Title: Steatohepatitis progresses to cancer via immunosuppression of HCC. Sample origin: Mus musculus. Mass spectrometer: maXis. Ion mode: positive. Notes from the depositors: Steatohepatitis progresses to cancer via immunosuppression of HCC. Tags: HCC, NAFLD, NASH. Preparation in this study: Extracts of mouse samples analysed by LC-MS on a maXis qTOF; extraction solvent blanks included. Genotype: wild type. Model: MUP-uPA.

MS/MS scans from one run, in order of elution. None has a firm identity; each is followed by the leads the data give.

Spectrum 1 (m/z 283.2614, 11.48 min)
+++ >25%: 219.2084 [C16H27+] 237.2203 [C16H29O+] 283.2607 [C18H35O2+ (precursor)]. ++ 5-25%: 81.0718 93.0706 [C7H9+] 95.0849 [C7H11+] 97.1011 [C7H13+] 109.1023 111.1151 [C8H15+] 121.0996 [C9H13+] 125.0960 [C8H13O+] 125.1304 [C9H17+] 135.1154 [C10H15+] 139.1132 163.1432 195.2052 220.2103 238.2233.
Call: C18H35O2+; most likely C18H34O2 as [M+H]+. No structure assigned. Likely class: Fatty Acyls. Estimated probability 0.83.

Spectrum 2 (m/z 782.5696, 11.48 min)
+++ >25%: 184.0719 [C5H15NO4P+] 782.5708 [C44H81NO8P+ (precursor)]. ++ 5-25%: 185.0732 780.5443. + <5%: 86.0955 124.9990 146.9817 186.0764 387.2861 597.4857 598.4870 599.4836 721.4838 779.4946.
Call: Tentative composition C44H81NO8P+. Likely class: Glycerophospholipids. Estimated probability 0.70.

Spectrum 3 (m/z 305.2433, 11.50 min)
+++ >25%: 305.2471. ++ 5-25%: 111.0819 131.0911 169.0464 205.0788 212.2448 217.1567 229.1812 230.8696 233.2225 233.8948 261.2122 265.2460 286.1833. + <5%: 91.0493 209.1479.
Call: Tentative composition C20H33O2+. A better scan would help confirm this.

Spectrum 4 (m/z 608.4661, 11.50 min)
+++ >25%: 184.0723 [C5H15NO4P+] 608.4647 [C32H67NO7P+ (precursor)]. ++ 5-25%: 104.1086 124.9989 [C2H6O4P+] 335.2449 605.4609 606.4737. + <5%: 86.0948 [C5H12N+] 159.1167 [C12H15+] 226.0396 334.2435 352.2473 391.3408 425.3884 499.4231 [C30H60O3P+] 587.4564 599.2236 605.5368.
Call: Probably LPC 24:0, C32H66NO7P, as [M+H]+. Estimated probability 0.74.

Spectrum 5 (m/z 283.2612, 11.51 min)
+++ >25%: 135.1142 219.2093 [C16H27+] 237.2202 [C16H29O+] 283.2616 [C18H35O2+ (precursor)]. ++ 5-25%: 81.0687 [C6H9+] 83.0847 [C6H11+] 97.0620 97.0995 [C7H13+] 121.1018 [C9H13+] 123.1123 139.1076 139.1461 [C10H19+] 149.1296 163.1458 220.2066 228.2027 238.2267 279.8977.
Call: C18H35O2+; most likely C18H34O2 as [M+H]+. No structure assigned. Likely class: Fatty Acyls. Estimated probability 0.82.

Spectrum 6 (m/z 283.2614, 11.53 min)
+++ >25%: 135.1155 [C10H15+] 219.2106 [C16H27+] 237.2189 [C16H29O+] 283.2621 [C18H35O2+ (precursor)]. ++ 5-25%: 81.0698 [C6H9+] 83.0854 [C6H11+] 85.1026 95.0840 [C7H11+] 97.1016 [C7H13+] 109.1013 [C8H13+] 115.0779 121.0980 123.1156 [C9H15+] 125.0948 [C8H13O+] 149.1308 [C11H17+] 171.1370 [C10H19O2+] 220.2092 238.2227.
Call: Probably FA 16:1 ethyl ester, C18H34O2, as [M+H]+. Estimated probability 0.70.

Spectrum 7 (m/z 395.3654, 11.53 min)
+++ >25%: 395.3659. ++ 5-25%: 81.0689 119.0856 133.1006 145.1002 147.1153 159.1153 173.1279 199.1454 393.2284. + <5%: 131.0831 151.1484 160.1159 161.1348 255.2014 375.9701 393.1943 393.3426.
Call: Tentative composition C29H47+.

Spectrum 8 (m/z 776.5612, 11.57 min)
+++ >25%: 146.9819 [C4H4O4P+] 184.0715 [C5H15NO4P+] 385.2750 776.5595 [C45H79NO7P+ (precursor)]. ++ 5-25%: 121.0990 [C9H13+] 135.1165 [C10H15+] 177.1654 185.0738 386.2712 392.2940 508.2858 575.4960 597.4813 598.4910 635.5429 721.4827 722.4841 774.5385.
Call: Tentative composition C45H79NO7P+. A better scan would help confirm this. Estimated probability 0.51.

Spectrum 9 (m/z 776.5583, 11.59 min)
+++ >25%: 146.9811 184.0708 [C5H15NO4P+] 385.2731 [C25H37O3+] 386.2780 721.4735 776.5573 [C45H79NO7P+ (precursor)]. ++ 5-25%: 81.0697 [C6H9+] 86.0965 [C5H12N+] 125.0000 [C2H6O4P+] 135.1122 294.3111 [C20H40N+] 392.2938 [C27H38NO+] 597.4921 598.4800 635.5391 [C43H71O3+] 722.4792 773.5336 774.6285.
Call: Tentative composition C45H79NO7P+. Likely class: Glycerophospholipids. Estimated probability 0.84.

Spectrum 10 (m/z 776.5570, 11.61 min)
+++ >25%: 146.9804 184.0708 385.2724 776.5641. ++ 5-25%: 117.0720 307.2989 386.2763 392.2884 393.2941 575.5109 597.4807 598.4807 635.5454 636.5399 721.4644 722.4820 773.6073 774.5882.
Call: No confident match or formula.

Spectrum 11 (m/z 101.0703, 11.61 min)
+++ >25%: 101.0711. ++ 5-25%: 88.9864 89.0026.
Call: Tentative composition C4H9N2O+. A better scan would help confirm this.

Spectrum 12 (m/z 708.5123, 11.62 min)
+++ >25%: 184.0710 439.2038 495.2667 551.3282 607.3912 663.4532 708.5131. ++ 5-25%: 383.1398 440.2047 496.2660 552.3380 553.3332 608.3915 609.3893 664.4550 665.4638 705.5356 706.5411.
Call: Formula candidates: C37H75NO9P+, score 0.21. Precursor loses C2H7N to 663.4532.

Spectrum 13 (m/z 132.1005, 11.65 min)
+++ >25%: 86.0965 [C5H12N+] 132.1006 [C6H14NO2+ (precursor)]. ++ 5-25%: 74.9373 86.0739 97.0120 109.0188 110.0179 111.0178 117.9604. + <5%: 121.9657.
Call: C6H14NO2+; most likely C6H13NO2 as [M+H]+. No structure assigned. A better scan would help confirm this. Estimated probability 0.75.
Possible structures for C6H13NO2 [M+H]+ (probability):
Leucine, CC(C)CC(N)C(=O)O, p=0.45
Isoleucine, CCC(C)C(N)C(=O)O, p=0.06
other, p=0.49

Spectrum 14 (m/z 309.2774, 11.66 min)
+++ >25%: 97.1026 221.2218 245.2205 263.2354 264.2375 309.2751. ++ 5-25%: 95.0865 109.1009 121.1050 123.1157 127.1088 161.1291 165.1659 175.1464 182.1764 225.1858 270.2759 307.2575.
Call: Probably FA 18:2 ethyl ester, C20H36O2, as [M+H]+.

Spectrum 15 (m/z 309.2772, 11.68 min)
+++ >25%: 123.1160 [C9H15+] 245.2243 [C18H29+] 263.2344 [C18H31O+] 309.2769 [C20H37O2+ (precursor)]. ++ 5-25%: 81.0705 [C6H9+] 83.0859 [C6H11+] 95.0851 [C7H11+] 109.1020 [C8H13+] 111.1162 [C8H15+] 121.1014 [C9H13+] 125.0959 [C8H13O+] 133.1005 [C10H13+] 135.1177 139.1103 [C9H15O+] 161.1308 [C12H17+] 175.1466 246.2282 264.2376.
Call: C20H37O2+; most likely C20H36O2 as [M+H]+. No structure assigned. Likely class: Fatty Acyls. Estimated probability 0.85.

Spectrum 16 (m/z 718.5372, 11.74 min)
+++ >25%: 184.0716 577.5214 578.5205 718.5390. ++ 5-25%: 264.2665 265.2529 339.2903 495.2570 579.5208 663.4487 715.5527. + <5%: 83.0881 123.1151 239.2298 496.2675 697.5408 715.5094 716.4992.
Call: Tentative composition C39H77NO8P+. A better scan would help confirm this.

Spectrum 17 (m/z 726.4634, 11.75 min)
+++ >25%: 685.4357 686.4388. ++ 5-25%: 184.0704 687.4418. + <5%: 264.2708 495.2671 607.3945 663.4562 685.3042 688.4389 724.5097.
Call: Formula candidates: C35H68NO14+, score 0.11.

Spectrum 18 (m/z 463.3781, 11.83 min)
+++ >25%: 463.3771 [C29H51O4+ (precursor)]. ++ 5-25%: 125.0578 [C7H9O2+] 127.0764 139.0744 [C8H11O2+] 319.3027 445.3677 [C29H49O3+]. + <5%: 85.1018 [C6H13+] 95.0855 [C7H11+] 99.0402 111.1221 123.0814 137.1015 149.0562 165.0890 [C10H13O2+] 177.0889 [C11H13O2+] 179.1043 [C11H15O2+] 348.3593 446.3665.
Call: C29H51O4+; most likely C29H50O4 as [M+H]+. No structure assigned. A better scan would help confirm this. Estimated probability 0.73.
Possible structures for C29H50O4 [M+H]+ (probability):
CC(=O)C12OC(C)(CCCC(C)CCCC(C)CCCC(C)C)CCC1(O)C(=O)C(C)=C2C, p=0.17
Alpha-Tocospiro A, CC(=O)C1(O)C(C)=C(C)C(=O)C12CCC(C)(CCCC(C)CCCC(C)CCCC(C)C)O2, p=0.17
CC1=C(C)C(=O)C2(C)OC(C)(CCCC(C)CCCC(C)CCCC(C)C)CCC2(O)C1=O, p=0.06
CC1=C2CCC(C)(CCCC(C)CCCC(C)CCCC(C)C)OC23OC3(C)C(C)(O)C1=O, p=0.03
CC1=C(C)C(=O)C2(CCC(C)(O)CCCC(C)CCCC(C)CCCC(C)C)OC2(C)C1=O, p=0.03
other, p=0.54

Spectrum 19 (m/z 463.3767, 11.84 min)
+++ >25%: 463.3778 [C29H51O4+ (precursor)]. ++ 5-25%: 127.0739 [C7H11O2+] 139.0740 [C8H11O2+] 417.3680 [C28H49O2+] 445.3684 [C29H49O3+]. + <5%: 85.1005 [C6H13+] 109.0986 111.1176 [C8H15+] 137.0946 [C9H13O+] 140.0772 177.0887 [C11H13O2+] 221.1559 319.2960 [C22H39O+] 347.3332 418.3713 427.3584 446.3665 461.3521.
Call: Tentative composition C29H51O4+. Estimated probability 0.88.

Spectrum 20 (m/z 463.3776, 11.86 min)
+++ >25%: 463.3773 [C29H51O4+ (precursor)]. ++ 5-25%: 127.0736 [C7H11O2+] 139.0738 [C8H11O2+] 177.0899 [C11H13O2+] 417.3725 [C28H49O2+] 445.3696. + <5%: 79.0542 [C6H7+] 85.0992 [C6H13+] 125.0584 [C7H9O2+] 149.0943 [C10H13O+] 167.0696 [C9H11O3+] 191.1459 319.2973 [C22H39O+] 347.3309 [C24H43O+] 348.3350 373.3056 [C25H41O2+] 399.3642 446.3703.
Call: C29H51O4+; most likely C29H50O4 as [M+H]+. No structure assigned. Estimated probability 0.84.
Possible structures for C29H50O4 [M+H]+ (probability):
Alpha-Tocospiro A, CC(=O)C1(O)C(C)=C(C)C(=O)C12CCC(C)(CCCC(C)CCCC(C)CCCC(C)C)O2, p=0.15
CC(=O)C12OC(C)(CCCC(C)CCCC(C)CCCC(C)C)CCC1(O)C(=O)C(C)=C2C, p=0.09
CC1=C(CCC(C)(O)CCCC(C)CCCC(C)CCCC(C)C)C(=O)C2(C)OC2(C)C1=O, p=0.05
CC1=C(C)C(=O)C2(C)OC(C)(CCCC(C)CCCC(C)CCCC(C)C)CCC2(O)C1=O, p=0.04
CC1=C(C)C(=O)C2(CCC(C)(O)CCCC(C)CCCC(C)CCCC(C)C)OC2(C)C1=O, p=0.04
other, p=0.63

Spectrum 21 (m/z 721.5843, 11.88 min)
+++ >25%: 184.0712 [C5H15NO4P+] 577.5175 685.4352 721.5837 [C39H82N2O7P+ (precursor)]. ++ 5-25%: 124.9979 185.0740 578.5219 718.5357 719.5473. + <5%: 86.0962 123.1146 339.2895 579.5279 607.3704 663.4554 664.4628 686.4487 718.4868.
Call: Tentatively the lipid SM 34:0;O3 (C39H81N2O7P, [M+H]+). A better scan would help confirm this. Estimated probability 0.70.

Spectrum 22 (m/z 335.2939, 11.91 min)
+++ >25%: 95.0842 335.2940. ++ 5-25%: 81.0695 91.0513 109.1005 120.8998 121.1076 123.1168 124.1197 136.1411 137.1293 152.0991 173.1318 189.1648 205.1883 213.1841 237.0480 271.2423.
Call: Tentatively the lipid FA 20:3 ethyl ester (C22H38O2, [M+H]+).

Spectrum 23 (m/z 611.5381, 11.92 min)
+++ >25%: 115.0852 [C5H11N2O+] 611.5314 [C36H71N2O5+ (precursor)]. ++ 5-25%: 237.2198 [C16H29O+] 351.2970 [C21H39N2O2+] 352.2825 [C21H38NO3+] 353.2823 357.3117 [C20H41N2O3+] 369.3091 [C21H41N2O3+] 387.3214 [C21H43N2O4+] 608.4449. + <5%: 133.0948 [C5H13N2O2+] 184.0608 [C8H10NO4+] 219.2073 333.2876 [C21H37N2O+] 358.3102 593.5161 [C36H69N2O4+] 609.3356 609.4894.
Call: Likely NAOrn 15:0/16:0, CCCCCCCCCCCCCCC(=O)OC(CCCCCCCC)CCCCCCC(=O)NC(CCCN)C(=O)O or a close isomer (C36H70N2O5, [M+H]+). Likely class: Carboxylic acids and derivatives. Estimated probability 0.74.
Possible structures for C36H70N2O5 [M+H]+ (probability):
NAOrn 15:0/16:0, CCCCCCCCCCCCCCC(=O)OC(CCCCCCCC)CCCCCCC(=O)NC(CCCN)C(=O)O, p=0.14
other, p=0.86

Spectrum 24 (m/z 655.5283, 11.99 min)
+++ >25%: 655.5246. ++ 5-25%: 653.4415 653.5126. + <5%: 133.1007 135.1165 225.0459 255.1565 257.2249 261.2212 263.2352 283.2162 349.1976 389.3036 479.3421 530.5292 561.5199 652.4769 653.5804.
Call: By mass alone: 135.1165 C10H15+, 133.1007 C10H13+.

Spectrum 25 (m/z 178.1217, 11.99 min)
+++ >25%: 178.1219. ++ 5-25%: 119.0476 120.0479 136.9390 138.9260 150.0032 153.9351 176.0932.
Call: Ion formula C11H16NO+; adduct and structure open. A better scan would help confirm this.
